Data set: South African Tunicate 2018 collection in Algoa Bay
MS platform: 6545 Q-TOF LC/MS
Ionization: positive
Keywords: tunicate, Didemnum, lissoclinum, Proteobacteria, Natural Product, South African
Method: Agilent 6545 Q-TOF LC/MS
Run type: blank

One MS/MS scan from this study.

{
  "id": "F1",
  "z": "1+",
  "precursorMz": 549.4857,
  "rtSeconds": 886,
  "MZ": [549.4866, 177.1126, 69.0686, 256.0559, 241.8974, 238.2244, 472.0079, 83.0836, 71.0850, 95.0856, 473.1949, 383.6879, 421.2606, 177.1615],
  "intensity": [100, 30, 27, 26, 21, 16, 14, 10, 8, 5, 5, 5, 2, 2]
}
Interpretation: Low-mass fragments fit 95.0856 C7H11+, 71.0850 C5H11+. No confident formula. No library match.
